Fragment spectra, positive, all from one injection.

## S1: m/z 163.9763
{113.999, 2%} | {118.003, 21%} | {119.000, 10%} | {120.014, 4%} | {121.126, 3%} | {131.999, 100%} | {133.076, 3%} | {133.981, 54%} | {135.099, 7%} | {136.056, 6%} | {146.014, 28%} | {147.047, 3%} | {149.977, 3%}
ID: Likely inorganic or metal-containing ion. A better scan would help confirm this. Retention 6.4 min.

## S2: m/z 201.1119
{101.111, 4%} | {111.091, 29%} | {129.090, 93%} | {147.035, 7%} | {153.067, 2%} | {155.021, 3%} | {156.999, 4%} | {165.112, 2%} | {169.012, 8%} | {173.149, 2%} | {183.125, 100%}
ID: Best ion formula, uncertain: C10H17O4+. A better scan would help confirm this. Some main peaks are unassigned, so the spectrum may be mixed. Retention 6.4 min.

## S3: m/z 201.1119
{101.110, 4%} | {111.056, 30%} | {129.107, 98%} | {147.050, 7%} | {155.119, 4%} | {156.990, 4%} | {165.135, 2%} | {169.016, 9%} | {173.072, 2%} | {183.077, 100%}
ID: Best ion formula, uncertain: C10H17O4+. A better scan would help confirm this. Some main peaks are unassigned, so the spectrum may be mixed. Retention 6.4 min.

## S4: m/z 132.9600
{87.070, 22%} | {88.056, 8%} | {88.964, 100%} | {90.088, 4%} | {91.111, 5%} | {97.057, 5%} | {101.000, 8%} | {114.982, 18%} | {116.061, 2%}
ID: Likely inorganic or metal-containing ion. A better scan would help confirm this. Retention 6.4 min.

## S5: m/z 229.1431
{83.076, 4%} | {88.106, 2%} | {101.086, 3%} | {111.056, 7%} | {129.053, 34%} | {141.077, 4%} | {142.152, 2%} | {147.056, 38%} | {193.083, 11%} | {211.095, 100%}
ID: Composition C12H21O4+; not identified further. A better scan would help confirm this. Some main peaks are unassigned, so the spectrum may be mixed. Retention 6.4 min.

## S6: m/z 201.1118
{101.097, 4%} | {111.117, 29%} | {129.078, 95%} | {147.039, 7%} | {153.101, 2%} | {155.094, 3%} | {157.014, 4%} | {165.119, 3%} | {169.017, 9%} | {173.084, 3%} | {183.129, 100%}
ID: Best ion formula, uncertain: C10H17O4+. A better scan would help confirm this. Some main peaks are unassigned, so the spectrum may be mixed. Retention 6.4 min.

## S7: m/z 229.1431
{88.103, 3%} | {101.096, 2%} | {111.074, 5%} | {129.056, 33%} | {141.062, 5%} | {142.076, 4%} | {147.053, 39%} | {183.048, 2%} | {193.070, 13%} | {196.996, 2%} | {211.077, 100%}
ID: Composition C12H21O4+; not identified further. A better scan would help confirm this. Some main peaks are unassigned, so the spectrum may be mixed. Retention 6.4 min.

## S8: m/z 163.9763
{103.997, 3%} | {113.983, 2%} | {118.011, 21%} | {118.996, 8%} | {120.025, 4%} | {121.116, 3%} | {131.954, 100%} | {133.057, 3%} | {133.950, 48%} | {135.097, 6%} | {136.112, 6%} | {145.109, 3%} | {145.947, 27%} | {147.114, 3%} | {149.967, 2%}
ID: Likely inorganic or metal-containing ion. A better scan would help confirm this. Retention 6.4 min.

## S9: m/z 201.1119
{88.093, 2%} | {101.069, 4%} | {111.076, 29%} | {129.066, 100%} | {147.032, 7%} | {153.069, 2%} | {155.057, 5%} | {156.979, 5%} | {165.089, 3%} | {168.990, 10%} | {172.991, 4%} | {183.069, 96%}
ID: Best ion formula, uncertain: C10H17O4+. A better scan would help confirm this. Some main peaks are unassigned, so the spectrum may be mixed. Retention 6.4 min.

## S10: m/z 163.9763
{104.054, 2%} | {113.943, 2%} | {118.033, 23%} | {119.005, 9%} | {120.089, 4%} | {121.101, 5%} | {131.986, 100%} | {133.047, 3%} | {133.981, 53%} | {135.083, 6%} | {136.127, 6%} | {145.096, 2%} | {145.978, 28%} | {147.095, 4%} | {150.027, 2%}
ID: Likely inorganic or metal-containing ion. A better scan would help confirm this. Retention 6.4 min.

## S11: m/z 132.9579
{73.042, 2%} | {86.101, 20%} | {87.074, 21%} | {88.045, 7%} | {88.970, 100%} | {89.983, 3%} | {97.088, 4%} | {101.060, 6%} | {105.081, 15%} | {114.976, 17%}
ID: Likely inorganic or metal-containing ion. A better scan would help confirm this. Retention 6.4 min.

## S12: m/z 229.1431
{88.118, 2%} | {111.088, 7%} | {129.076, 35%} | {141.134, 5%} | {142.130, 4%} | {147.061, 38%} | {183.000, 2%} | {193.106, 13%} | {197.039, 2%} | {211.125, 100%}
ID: Best ion formula, uncertain: C12H21O4+. A better scan would help confirm this. Some main peaks are unassigned, so the spectrum may be mixed. Retention 6.4 min.

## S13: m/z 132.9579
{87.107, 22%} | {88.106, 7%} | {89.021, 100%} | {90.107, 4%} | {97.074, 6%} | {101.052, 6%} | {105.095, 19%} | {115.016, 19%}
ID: Likely inorganic or metal-containing ion. A better scan would help confirm this. Retention 6.4 min.

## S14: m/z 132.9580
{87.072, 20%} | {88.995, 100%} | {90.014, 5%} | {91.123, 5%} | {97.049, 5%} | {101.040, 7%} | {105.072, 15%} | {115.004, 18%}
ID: Likely inorganic or metal-containing ion. A better scan would help confirm this. Retention 6.4 min.

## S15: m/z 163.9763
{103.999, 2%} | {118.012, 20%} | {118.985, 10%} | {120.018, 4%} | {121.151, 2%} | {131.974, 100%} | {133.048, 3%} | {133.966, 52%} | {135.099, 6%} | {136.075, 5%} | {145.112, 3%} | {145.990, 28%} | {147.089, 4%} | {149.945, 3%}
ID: Likely inorganic or metal-containing ion. A better scan would help confirm this. Retention 6.4 min.

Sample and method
Organism or sample type: Homo sapiens
Acquired on: LTQ Orbitrap Velos (Thermo Scientific)
Material: maternal plasma
Dataset: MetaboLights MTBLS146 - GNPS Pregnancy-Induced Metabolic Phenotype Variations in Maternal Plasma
Keywords: Homo sapiens
Repository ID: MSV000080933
